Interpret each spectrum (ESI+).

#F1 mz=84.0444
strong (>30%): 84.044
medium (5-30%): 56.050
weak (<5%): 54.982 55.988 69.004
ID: Ion C4H6NO+, likely [M+H]+ of C4H5NO; structure open. Elutes at 683 s.

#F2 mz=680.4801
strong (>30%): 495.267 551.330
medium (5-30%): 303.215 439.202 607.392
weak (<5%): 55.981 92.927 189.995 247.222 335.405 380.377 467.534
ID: Tentatively Tris(2,4-di-tert-butylphenyl)phosphate, CC(C)(C)c1ccc(OP(=O)(Oc2ccc(C(C)(C)C)cc2C(C)(C)C)Oc2ccc(C(C)(C)C)cc2C(C)(C)C)c(C(C)(C)C)c1 or a related isomer (C42H63O4P, [M+NH4]+). Class: Organic phosphoric acids and derivatives. (p = 0.61). Elutes at 690 s.
Assigned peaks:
  m/z 495.267 C30H40O4P+
  m/z 551.330 C34H48O4P+
  m/z 607.392 C38H56O4P+ loss of C4H11N
Candidates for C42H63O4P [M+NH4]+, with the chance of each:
  Tris(2,4-di-tert-butylphenyl)phosphate, CC(C)(C)c1ccc(OP(=O)(Oc2ccc(C(C)(C)C)cc2C(C)(C)C)Oc2ccc(C(C)(C)C)cc2C(C)(C)C)c(C(C)(C)C)c1, p=41%
  something else, p=59%

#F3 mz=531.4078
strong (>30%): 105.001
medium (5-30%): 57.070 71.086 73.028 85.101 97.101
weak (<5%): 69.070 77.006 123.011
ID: [M+H]+ of C30H58O5S; probably CCCCCCCCCCCCOC(=O)CCSCCC(=O)OCCCCCCC(O)CCCCC or a near isomer. Class: Carboxylic acids and derivatives. (p = 0.87). Elutes at 694 s.
Assigned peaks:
  m/z 57.070 C4H9+
  m/z 69.070 C5H9+
  m/z 71.086 C5H11+
  m/z 73.028 C3H5O2+
  m/z 77.006 C2H5OS+
  m/z 85.101 C6H13+
  m/z 97.101 C7H13+
  m/z 105.001 C3H5O2S+
  m/z 123.011 C3H7O3S+
Candidates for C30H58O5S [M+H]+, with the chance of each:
  Didodecyl 3,3'-sulphinylbispropionate, CCCCCCCCCCCCOC(=O)CC[S+]([O-])CCC(=O)OCCCCCCCCCCCC, p=30%
  CCCCCCCCCCCCOC(=O)CCSCCC(=O)OCCCCCCC(O)CCCCC, p=5%
  CCCCCCCCCCCCOC(=O)CCSCC(O)C(=O)OCCCCCCCCCCCC, p=4%
  CC(C)CCCCCCCCCOC(=O)CC[S+]([O-])CCC(=O)OCCCCCCCCCC(C)C (in silico), p=3%
  CCCCCCCCCCCCOC(=O)CCSCCC(=O)OCCCCCCCCCCCCO (in silico), p=3%
  something else, p=55%

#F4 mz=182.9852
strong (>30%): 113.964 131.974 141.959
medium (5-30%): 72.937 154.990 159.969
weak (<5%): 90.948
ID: Likely inorganic or metal-containing ion. (p = 0.80). Elutes at 666 s.

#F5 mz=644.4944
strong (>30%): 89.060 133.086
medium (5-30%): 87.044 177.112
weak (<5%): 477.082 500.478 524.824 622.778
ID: Ion C32H70NO11+, likely [M+NH4]+ of C32H66O11; structure open. Class: Organooxygen compounds. (p = 0.87). Elutes at 697 s.
Assigned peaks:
  m/z 87.044 C4H7O2+
  m/z 89.060 C4H9O2+
  m/z 133.086 C6H13O3+
  m/z 177.112 C8H17O4+
Candidates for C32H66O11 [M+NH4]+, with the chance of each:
  CCCCCCCCCCCCOCCOCCOCCOCCOCCOCCOCCOCCOCCOCCO, p=20%
  CC(C)CC(C)CC(CC(C)C)OCCOCCOCCOCCOCCOCCOCCOCCOCCOCCO, p=6%
  CCCCCCCCCCC(C)OCCOCCOCCOCCOCCOCCOCCOCCOCCOCCO (in silico), p=4%
  something else, p=70%

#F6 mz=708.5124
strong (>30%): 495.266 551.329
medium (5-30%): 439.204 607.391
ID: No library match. Formula candidates: C44H71NO4P+ (score 0.10, explains 80%). Elutes at 694 s.

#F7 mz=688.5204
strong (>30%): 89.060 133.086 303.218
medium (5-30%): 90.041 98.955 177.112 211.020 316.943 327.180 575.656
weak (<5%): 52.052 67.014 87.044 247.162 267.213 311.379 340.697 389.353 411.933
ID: Tentatively CCCCCCCCCCCCOCCOCCOCCOCCOCCOCCOCCOCCOCCOCCOCCO or a related isomer (C34H70O12, [M+NH4]+). Class: Organooxygen compounds. (p = 0.64). Elutes at 700 s.
Assigned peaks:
  m/z 87.044 C4H7O2+
  m/z 89.060 C4H9O2+
  m/z 133.086 C6H13O3+
  m/z 177.112 C8H17O4+
  m/z 327.180 C17H27O6+
Candidates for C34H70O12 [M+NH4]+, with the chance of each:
  CCCCCCCCCCCCOCCOCCOCCOCCOCCOCCOCCOCCOCCOCCOCCO, p=64%
  something else, p=36%

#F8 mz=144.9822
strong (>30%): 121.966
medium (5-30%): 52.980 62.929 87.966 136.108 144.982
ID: Likely inorganic or metal-containing ion. (p = 0.65). Elutes at 691 s.

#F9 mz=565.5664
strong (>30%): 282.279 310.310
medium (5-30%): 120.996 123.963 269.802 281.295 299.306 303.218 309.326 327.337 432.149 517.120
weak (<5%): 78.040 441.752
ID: [M+H]+ of C36H72N2O2; probably N-[2-(hexadecanoylamino)ethyl]octadecanamide, CCCCCCCCCCCCCCCCCC(=O)NCCNC(=O)CCCCCCCCCCCCCCC or a near isomer. (p = 0.72). Elutes at 698 s.
Assigned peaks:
  m/z 281.295 C18H37N2+
  m/z 282.279 C18H36NO+
  m/z 299.306 C18H39N2O+
  m/z 309.326 C20H41N2+
  m/z 310.310 C20H40NO+
  m/z 327.337 C20H43N2O+
Candidates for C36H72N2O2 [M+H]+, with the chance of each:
  N-[2-(hexadecanoylamino)ethyl]octadecanamide, CCCCCCCCCCCCCCCCCC(=O)NCCNC(=O)CCCCCCCCCCCCCCC, p=72%
  something else, p=28%

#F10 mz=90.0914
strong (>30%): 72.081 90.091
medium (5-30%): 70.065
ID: Tentatively Dimethylethanolamine, CN(C)CCO or a related isomer (C4H11NO, [M+H]+). Class: Organonitrogen compounds. (p = 0.52). Elutes at 701 s.
Assigned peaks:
  m/z 72.081 C4H10N+ loss of H2O
  m/z 90.091 precursor
Candidates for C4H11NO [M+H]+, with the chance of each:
  Dimethylethanolamine, CN(C)CCO, p=45%
  something else, p=55%

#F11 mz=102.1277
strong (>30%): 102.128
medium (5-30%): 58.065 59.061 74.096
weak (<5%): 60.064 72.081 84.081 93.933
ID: Ion C6H16N+, likely [M+H]+ of C6H15N; structure open. Class: Organonitrogen compounds. (p = 0.93). Elutes at 680 s.
Assigned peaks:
  m/z 58.065 C3H8N+ loss of C3H8
  m/z 72.081 C4H10N+ loss of C2H6
  m/z 74.096 C4H12N+ loss of C2H4
  m/z 102.128 precursor
Candidates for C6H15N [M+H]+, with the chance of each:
  Triethylamine, CCN(CC)CC, p=35%
  N,N-dimethylbutylamine, CCCCN(C)C, p=4%
  hexylamine, CCCCCCN, p=3%
  something else, p=58%

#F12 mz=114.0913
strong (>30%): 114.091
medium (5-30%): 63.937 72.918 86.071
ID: Ion formula probably C6H12NO+. Elutes at 673 s.

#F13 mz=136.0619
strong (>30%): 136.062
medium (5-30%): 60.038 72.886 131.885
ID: Ion formula probably C5H6N5+. Elutes at 697 s.

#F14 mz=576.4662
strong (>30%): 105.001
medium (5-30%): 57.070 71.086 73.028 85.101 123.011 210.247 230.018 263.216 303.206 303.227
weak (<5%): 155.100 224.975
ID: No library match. Formula candidates: C32H66NO5S+ (score 0.10, explains 62%). By mass alone: 85.101 C6H13+, 73.028 C3H5O2+, 71.086 C5H11+, 57.070 C4H9+. Elutes at 689 s.

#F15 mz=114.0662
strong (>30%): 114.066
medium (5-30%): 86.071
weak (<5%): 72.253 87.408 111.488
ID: Ion formula C4H8N3O+; adduct and structure open. A better scan would help confirm this. Elutes at 682 s.

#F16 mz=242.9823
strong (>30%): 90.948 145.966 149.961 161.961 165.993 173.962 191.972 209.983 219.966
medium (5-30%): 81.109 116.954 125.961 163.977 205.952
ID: Likely inorganic or metal-containing ion. (p = 0.80). Elutes at 687 s.

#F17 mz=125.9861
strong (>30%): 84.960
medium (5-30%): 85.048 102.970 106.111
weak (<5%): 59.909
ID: Likely inorganic or metal-containing ion. (p = 0.65). Elutes at 678 s.

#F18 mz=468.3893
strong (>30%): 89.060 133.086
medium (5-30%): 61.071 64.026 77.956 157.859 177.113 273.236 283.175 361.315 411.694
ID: Ion C24H54NO7+, likely [M+NH4]+ of C24H50O7; structure open. Class: Organooxygen compounds. (p = 0.87). Elutes at 678 s.
Assigned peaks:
  m/z 283.175 C12H27O7+
Candidates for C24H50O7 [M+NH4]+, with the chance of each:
  Hexaethylene glycol monododecyl ether, CCCCCCCCCCCCOCCOCCOCCOCCOCCOCCO, p=9%
  CCCCCCCCCCC(C)OCCOCCOCCOCCOCCOCCO (in silico), p=5%
  CCCCCCCC(CCCC)OCCOCCOCCOCCOCCOCCO, p=4%
  something else, p=82%

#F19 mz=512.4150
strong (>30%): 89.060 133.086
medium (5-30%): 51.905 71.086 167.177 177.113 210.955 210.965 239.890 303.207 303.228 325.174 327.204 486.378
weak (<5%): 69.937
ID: Tentatively Dodecylheptaglycol, CCCCCCCCCCCCOCCOCCOCCOCCOCCOCCOCCO or a related isomer (C26H54O8, [M+NH4]+). Class: Organooxygen compounds. A better scan would help confirm this. (p = 0.51). Elutes at 678 s.
Assigned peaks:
  m/z 71.086 C5H11+
  m/z 89.060 C4H9O2+
  m/z 133.086 C6H13O3+
  m/z 177.113 C8H17O4+
Candidates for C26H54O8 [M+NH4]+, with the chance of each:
  Dodecylheptaglycol, CCCCCCCCCCCCOCCOCCOCCOCCOCCOCCOCCO, p=51%
  something else, p=49%

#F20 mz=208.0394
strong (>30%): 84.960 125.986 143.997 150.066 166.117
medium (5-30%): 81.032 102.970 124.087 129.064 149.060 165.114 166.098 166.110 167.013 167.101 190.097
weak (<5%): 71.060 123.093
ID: Likely inorganic or metal-containing ion. (p = 0.80). Elutes at 696 s.

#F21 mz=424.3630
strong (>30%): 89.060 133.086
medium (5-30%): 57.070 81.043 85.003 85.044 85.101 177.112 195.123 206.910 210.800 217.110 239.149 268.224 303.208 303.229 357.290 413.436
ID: [M+NH4]+ of C22H46O6; probably Laureth-5, CCCCCCCCCCCCOCCOCCOCCOCCOCCO or a near isomer. Class: Organooxygen compounds. (p = 0.86). Elutes at 685 s.
Assigned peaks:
  m/z 57.070 C4H9+
  m/z 85.101 C6H13+
  m/z 195.123 C8H19O5+
  m/z 239.149 C10H23O6+
Candidates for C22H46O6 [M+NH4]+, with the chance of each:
  Laureth-5, CCCCCCCCCCCCOCCOCCOCCOCCOCCO, p=33%
  CCCCCCCCCCC(C)OCCOCCOCCOCCOCCO, p=6%
  something else, p=61%

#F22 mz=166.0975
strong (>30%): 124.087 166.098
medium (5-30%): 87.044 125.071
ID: Ion C8H12N3O+, likely [M+H]+ of C8H11N3O; structure open. (p = 0.83). Elutes at 676 s.
Assigned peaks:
  m/z 124.087 C6H10N3+ loss of C2H2O
  m/z 125.071 C6H9N2O+ loss of C2H3N
  m/z 166.098 precursor

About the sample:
Organism: Komagataella phaffii
Acquired on: Q Exactive HF
Study design: HILIC LC-MS/MS metabolomics of the yeast Komagataella phaffii, acquired in positive ion mode on a Q Exactive HF. The dataset holds a single run, so it supports no group comparison.
This injection: method: HILIC BEH Amide, positive mode, ddMS2, Q Exactive HF; carbon isotope: 12C (unlabelled)
Title: Komagataella phaffii metabolites BEH Amide 10mM HCOONH4 15min
Tags: yeast, HILIC, metabolites
